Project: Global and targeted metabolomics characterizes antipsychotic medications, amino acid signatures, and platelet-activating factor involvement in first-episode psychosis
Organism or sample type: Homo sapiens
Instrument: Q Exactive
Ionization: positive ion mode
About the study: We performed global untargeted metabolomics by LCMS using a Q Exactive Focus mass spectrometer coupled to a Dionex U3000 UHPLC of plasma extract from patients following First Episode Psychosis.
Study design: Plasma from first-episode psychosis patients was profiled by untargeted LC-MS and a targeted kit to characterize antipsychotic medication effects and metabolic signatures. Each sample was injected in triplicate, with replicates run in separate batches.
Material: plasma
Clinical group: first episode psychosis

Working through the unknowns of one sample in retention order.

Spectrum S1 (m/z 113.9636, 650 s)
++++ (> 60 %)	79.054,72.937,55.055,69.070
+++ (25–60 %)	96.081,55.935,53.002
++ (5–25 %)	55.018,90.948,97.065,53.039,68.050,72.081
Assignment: Likely iron adduct ion: FeC2H4NO+.

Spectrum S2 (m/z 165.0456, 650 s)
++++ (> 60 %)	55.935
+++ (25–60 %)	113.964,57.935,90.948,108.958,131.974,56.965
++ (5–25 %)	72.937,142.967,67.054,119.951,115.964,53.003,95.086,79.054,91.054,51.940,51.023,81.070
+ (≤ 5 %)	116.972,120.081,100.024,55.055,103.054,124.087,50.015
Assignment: Fragments with one fitting formula: 91.054 C7H7+, 79.054 C6H7+, 51.023 C4H3+.

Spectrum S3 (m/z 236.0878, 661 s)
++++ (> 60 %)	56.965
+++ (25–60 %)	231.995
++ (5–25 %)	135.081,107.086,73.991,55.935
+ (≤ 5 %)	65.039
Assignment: Fragments with one fitting formula: 135.081 C9H11O+, 107.086 C8H11+.

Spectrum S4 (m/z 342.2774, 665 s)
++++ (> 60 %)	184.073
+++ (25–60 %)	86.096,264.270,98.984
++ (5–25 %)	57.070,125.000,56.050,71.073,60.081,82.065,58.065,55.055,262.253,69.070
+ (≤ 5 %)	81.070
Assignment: Fragments with one fitting formula: 86.096 C5H12N+, 82.065 C5H8N+, 69.070 C5H9+, 60.081 C3H10N+, 58.065 C3H8N+, 57.070 C4H9+, 56.050 C3H6N+, 55.055 C4H7+.

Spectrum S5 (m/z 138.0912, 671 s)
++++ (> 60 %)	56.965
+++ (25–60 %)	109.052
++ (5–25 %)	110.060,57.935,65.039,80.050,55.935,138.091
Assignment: The ion is C8H12NO+. Much of the strong signal is not assigned to this ion.

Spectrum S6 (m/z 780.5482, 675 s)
++++ (> 60 %)	86.096 [C5H12N+],184.073 [C5H15NO4P+]
+++ (25–60 %)	71.073,780.549 [C44H79NO8P+ precursor],125.000 [C2H6O4P+]
++ (5–25 %)	67.054 [C5H7+],146.982,57.070 [C4H9+],95.086 [C7H11+],595.213,69.070 [C5H9+],60.081 [C3H10N+],81.070 [C6H9+],248.257,56.050 [C3H6N+]
+ (≤ 5 %)	194.154 [C12H20NO+],55.055 [C4H7+]
Assignment: Tentatively the lipid PC 36:5 (C44H78NO8P, [M+H]+).

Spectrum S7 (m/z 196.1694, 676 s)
++++ (> 60 %)	196.169 [C12H22NO+ precursor]
++ (5–25 %)	55.055 [C4H7+ (loss of C8H15NO)],67.054 [C5H7+ (loss of C7H15NO)],81.070 [C6H9+ (loss of C6H13NO)],69.070 [C5H9+ (loss of C7H13NO)],95.085 [C7H11+ (loss of C5H11NO)],84.044 [C4H6NO+ (loss of C8H16)]
+ (≤ 5 %)	79.054 [C6H7+ (loss of C6H15NO)],93.070 [C7H9+ (loss of C5H13NO)],55.018 [C3H3O+ (loss of C9H19N)],91.922,70.065 [C4H8N+ (loss of C8H14O)],91.054 [C7H7+ (loss of C5H15NO)],55.934,53.002 [C3HO+ (loss of C9H21N)],104.036,83.085 [C6H11+ (loss of C6H11NO)],117.929,146.130,52.032,51.023 [C4H3+ (loss of C8H19NO)],59.921,56.965
Assignment: C12H22NO+; most likely C12H21NO as [M+H]+. No structure assigned.
Structure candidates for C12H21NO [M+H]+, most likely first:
- 5-[(E)-oct-1-enyl]pyrrolidin-2-one, CCCCCCC=CC1CCC(=O)N1 0.16
- none of these 0.84

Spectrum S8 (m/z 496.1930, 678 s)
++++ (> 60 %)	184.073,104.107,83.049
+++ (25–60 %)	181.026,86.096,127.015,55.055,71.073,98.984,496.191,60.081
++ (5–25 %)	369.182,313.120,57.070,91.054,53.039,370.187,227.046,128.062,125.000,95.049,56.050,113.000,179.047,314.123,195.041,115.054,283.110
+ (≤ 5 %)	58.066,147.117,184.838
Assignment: Formula candidates: C20H35NO11P+, score 0.37; C25H31NNaO8+, score 0.14. Fragments with one fitting formula: 115.054 C9H7+, 104.107 C5H14NO+, 95.049 C6H7O+, 91.054 C7H7+, 86.096 C5H12N+, 83.049 C5H7O+, 60.081 C3H10N+, 57.070 C4H9+, 56.050 C3H6N+, 55.055 C4H7+, 53.039 C4H5+. Possible markers: 104.107 (choline), 91.054 (benzyl or tropylium).

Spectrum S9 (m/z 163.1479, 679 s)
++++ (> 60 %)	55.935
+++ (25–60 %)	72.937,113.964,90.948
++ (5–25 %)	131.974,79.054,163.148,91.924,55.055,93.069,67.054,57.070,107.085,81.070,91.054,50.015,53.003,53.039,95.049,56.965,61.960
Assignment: Tentative composition C12H19+. This spectrum alone may not be enough to confirm it. Much of the strong signal is not assigned to this ion.

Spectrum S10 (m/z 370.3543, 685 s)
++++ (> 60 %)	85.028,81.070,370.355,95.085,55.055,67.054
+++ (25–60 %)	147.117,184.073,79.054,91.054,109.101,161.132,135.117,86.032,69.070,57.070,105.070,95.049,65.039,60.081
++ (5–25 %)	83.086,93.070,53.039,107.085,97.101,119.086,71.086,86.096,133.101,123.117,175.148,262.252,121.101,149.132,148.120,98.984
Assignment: Fragments with one fitting formula: 161.132 C12H17+, 149.132 C11H17+, 147.117 C11H15+, 135.117 C10H15+, 133.101 C10H13+, 123.117 C9H15+, 121.101 C9H13+, 119.086 C9H11+, 109.101 C8H13+, 107.085 C8H11+, 105.070 C8H9+, 97.101 C7H13+, 95.085 C7H11+, 95.049 C6H7O+, 93.070 C7H9+, 91.054 C7H7+, 86.096 C5H12N+, 85.028 C4H5O2+, 83.086 C6H11+, 81.070 C6H9+, 79.054 C6H7+, 71.086 C5H11+, 69.070 C5H9+, 67.054 C5H7+, 65.039 C5H5+, 60.081 C3H10N+, 57.070 C4H9+, 55.055 C4H7+, 53.039 C4H5+. Possible markers: 91.054 (benzyl or tropylium), 85.028 (the acylcarnitine marker).

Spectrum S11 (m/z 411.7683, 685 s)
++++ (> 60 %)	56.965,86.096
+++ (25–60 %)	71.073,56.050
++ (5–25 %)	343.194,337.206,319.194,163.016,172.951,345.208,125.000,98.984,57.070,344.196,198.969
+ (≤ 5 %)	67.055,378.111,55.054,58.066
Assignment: Fragments with one fitting formula: 86.096 C5H12N+, 57.070 C4H9+, 56.050 C3H6N+. Possible markers: 86.096 (leucine or isoleucine immonium).

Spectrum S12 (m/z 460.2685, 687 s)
++++ (> 60 %)	119.085 [C9H11+]
+++ (25–60 %)	91.054 [C7H7+],135.081 [C9H11O+]
++ (5–25 %)	415.212 [C24H31O6+ (loss of C2H7N)],120.089,69.034 [C4H5O+],460.270 [C26H38NO6+ precursor],107.085 [C8H11+]
Assignment: Tentative composition C26H38NO6+. This scan alone may not settle the call.

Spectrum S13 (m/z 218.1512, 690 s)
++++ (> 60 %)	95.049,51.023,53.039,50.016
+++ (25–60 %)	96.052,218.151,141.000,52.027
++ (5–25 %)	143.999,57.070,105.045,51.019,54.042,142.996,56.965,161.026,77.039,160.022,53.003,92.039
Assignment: Fragments with one fitting formula: 95.049 C6H7O+, 57.070 C4H9+, 53.039 C4H5+, 51.023 C4H3+.

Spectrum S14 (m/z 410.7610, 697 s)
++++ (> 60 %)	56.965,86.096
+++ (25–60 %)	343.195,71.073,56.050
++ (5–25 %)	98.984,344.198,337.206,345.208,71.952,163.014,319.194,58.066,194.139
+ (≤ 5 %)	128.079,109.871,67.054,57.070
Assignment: Fragments with one fitting formula: 86.096 C5H12N+, 58.066 C3H8N+, 56.050 C3H6N+. Possible markers: 86.096 (leucine or isoleucine immonium).

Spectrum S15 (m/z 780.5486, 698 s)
++++ (> 60 %)	86.096 [C5H12N+],184.073 [C5H15NO4P+]
+++ (25–60 %)	125.000 [C2H6O4P+],71.073
++ (5–25 %)	146.982,67.054 [C5H7+],81.070 [C6H9+],780.549 [C44H79NO8P+ precursor],55.055 [C4H7+],95.085 [C7H11+],60.081 [C3H10N+],56.050 [C3H6N+],57.070 [C4H9+],197.217
+ (≤ 5 %)	69.070 [C5H9+],207.926,85.101 [C6H13+],58.946
Assignment: Tentatively the lipid PC 36:5 (C44H78NO8P, [M+H]+).

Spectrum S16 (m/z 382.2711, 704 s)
++++ (> 60 %)	382.271 [C18H41NO5P+ precursor],284.295 [C18H38NO+ (loss of H3PO4)]
+++ (25–60 %)	266.285
++ (5–25 %)	55.055 [C4H7+],95.086 [C7H11+],81.070 [C6H9+],67.054 [C5H7+],69.070 [C5H9+],285.297,83.085 [C6H11+],57.070 [C4H9+],56.050 [C3H6N+],70.065 [C4H8N+],97.101 [C7H13+],60.045 [C2H6NO+],98.984 [H4O4P+],109.101 [C8H13+],71.085 [C5H11+],364.260 [C18H39NO4P+ (loss of H2O)]
Assignment: Probably SPBP 18:0;O2, C18H40NO5P, as [M+H]+.
